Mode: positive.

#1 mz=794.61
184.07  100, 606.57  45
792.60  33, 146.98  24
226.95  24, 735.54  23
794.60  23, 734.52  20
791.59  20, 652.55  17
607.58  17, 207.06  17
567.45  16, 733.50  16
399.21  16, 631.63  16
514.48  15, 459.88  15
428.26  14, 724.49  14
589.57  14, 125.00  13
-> Best ion formula, uncertain: C44H86NNaO7P+. Another ion of the same compound would help confirm this. Elutes at 570 s.

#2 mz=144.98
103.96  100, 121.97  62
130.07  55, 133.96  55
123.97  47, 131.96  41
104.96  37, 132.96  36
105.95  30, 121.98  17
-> Reads as inorganic or metal-containing ion. Confidence 0.80. Elutes at 572 s.

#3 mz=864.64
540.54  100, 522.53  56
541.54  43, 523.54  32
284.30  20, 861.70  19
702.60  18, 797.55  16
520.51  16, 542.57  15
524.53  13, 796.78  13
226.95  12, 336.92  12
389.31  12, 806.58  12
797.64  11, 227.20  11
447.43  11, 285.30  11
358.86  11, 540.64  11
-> Best ion formula, uncertain: C46H90NO13+. Elutes at 575 s.

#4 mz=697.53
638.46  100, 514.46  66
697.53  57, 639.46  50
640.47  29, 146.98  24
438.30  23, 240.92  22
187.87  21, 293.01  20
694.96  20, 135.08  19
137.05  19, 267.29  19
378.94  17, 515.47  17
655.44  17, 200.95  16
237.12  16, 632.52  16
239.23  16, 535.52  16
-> Best ion formula, uncertain: C37H75N2NaO6P+. Elutes at 582 s.

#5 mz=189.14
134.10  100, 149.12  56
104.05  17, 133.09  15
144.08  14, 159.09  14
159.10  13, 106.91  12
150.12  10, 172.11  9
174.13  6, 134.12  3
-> Ion C12H17N2+, likely [M+H]+ of C12H16N2; structure open. Confidence 0.85. Elutes at 584 s.

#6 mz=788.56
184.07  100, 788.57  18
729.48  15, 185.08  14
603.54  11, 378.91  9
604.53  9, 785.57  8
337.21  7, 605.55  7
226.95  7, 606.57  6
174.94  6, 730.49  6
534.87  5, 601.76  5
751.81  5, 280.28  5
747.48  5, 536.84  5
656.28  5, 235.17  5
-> Best ion formula, uncertain: C44H80NNaO7P+. Another ion of the same compound would help confirm this. Elutes at 587 s.

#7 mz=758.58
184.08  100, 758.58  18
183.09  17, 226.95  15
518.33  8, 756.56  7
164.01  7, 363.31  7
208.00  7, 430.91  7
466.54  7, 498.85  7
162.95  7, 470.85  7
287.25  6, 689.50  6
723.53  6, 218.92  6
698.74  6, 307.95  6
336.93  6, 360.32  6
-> Ion C42H81NO8P+, likely [M+H]+ of C42H80NO8P; structure open. This scan alone may not settle the call. Confidence 0.73. Elutes at 596 s.

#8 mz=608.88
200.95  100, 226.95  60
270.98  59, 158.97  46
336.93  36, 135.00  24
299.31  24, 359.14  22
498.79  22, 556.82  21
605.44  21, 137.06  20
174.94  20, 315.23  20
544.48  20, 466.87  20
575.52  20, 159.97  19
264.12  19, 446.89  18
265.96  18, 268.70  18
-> Reads as inorganic or metal-containing ion. Confidence 0.65. Elutes at 596 s.

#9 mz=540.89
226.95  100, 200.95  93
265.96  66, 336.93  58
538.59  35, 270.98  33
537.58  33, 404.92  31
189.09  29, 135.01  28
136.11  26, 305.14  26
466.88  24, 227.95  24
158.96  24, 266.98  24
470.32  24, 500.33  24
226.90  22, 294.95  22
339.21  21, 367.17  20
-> Reads as inorganic or metal-containing ion. Confidence 0.65. Elutes at 599 s.

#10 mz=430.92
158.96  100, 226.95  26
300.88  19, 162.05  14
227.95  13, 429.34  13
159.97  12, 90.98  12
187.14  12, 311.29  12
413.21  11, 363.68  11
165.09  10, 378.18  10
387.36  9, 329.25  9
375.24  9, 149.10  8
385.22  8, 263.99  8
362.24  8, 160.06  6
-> Reads as inorganic or metal-containing ion. This scan alone may not settle the call. Confidence 0.78. Elutes at 600 s.

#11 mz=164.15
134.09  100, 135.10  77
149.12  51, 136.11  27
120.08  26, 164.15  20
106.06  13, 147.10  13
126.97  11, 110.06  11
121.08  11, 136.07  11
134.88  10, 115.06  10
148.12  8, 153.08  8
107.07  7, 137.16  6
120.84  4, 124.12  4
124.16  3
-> Ion C11H18N+, likely [M+H]+ of C11H17N; structure open. Class: Pyridines and derivatives. This scan alone may not settle the call. Confidence 0.93. Elutes at 600 s.

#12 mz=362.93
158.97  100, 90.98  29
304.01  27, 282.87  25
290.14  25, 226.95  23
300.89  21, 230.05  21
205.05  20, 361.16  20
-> Reads as inorganic or metal-containing ion. Confidence 0.80. Elutes at 604 s.

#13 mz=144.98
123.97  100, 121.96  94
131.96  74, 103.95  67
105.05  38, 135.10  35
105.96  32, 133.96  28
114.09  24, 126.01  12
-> Reads as inorganic or metal-containing ion. Confidence 0.80. Elutes at 607 s.

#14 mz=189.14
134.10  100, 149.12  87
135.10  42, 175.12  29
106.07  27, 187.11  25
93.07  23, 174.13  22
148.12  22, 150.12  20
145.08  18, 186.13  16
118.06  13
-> Composition C12H17N2+; not identified further. Elutes at 609 s.

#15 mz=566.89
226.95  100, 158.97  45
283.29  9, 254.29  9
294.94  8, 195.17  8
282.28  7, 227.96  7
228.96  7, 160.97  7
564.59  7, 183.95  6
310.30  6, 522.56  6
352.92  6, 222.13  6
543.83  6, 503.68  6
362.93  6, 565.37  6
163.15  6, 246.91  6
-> Reads as inorganic or metal-containing ion. Confidence 0.65. Elutes at 610 s.

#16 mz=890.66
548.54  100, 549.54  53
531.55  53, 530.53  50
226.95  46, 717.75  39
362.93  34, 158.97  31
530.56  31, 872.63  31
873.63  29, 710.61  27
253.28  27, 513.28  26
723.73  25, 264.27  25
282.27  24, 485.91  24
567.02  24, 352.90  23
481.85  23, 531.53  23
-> Best ion formula, uncertain: C48H92NO13+. Elutes at 610 s.

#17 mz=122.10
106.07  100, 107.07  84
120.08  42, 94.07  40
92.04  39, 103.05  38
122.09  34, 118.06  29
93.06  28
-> Composition C8H12N+; not identified further. This scan alone may not settle the call. Elutes at 614 s.

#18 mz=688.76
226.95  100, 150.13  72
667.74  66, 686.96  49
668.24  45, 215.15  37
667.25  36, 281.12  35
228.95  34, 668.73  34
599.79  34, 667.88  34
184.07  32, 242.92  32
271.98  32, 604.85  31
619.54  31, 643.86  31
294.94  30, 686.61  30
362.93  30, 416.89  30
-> Reads as inorganic or metal-containing ion. Confidence 0.65. Elutes at 614 s.

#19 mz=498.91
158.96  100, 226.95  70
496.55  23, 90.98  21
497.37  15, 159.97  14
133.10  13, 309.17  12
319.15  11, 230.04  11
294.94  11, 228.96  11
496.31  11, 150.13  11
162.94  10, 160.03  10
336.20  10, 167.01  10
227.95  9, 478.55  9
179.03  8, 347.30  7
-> Reads as inorganic or metal-containing ion. This scan alone may not settle the call. Confidence 0.73. Elutes at 620 s.

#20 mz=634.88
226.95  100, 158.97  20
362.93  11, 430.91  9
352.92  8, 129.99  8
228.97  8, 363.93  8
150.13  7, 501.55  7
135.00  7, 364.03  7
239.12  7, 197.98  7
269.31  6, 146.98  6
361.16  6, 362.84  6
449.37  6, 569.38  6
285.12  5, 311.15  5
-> Reads as inorganic or metal-containing ion. Confidence 0.65. Elutes at 623 s.

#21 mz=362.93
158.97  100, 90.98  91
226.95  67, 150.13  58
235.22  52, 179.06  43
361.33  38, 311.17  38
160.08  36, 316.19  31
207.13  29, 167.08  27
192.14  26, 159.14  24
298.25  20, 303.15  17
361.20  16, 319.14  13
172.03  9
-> Reads as inorganic or metal-containing ion. This scan alone may not settle the call. Confidence 0.69. Elutes at 634 s.

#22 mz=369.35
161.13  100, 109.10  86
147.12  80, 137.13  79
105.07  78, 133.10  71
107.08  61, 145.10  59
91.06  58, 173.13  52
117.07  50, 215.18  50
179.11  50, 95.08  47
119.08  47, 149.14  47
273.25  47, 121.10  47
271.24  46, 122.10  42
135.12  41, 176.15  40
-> Best ion formula, uncertain: C27H45+. This scan alone may not settle the call. Elutes at 635 s.

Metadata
Organism or sample type: Homo sapiens
MS platform: maXis
Material: sputum
Clinical group: cystic fibrosis
Method: maXis qTOF, positive mode
Extract: ethyl acetate then methanol
Study: 4y longitudinal
MassIVE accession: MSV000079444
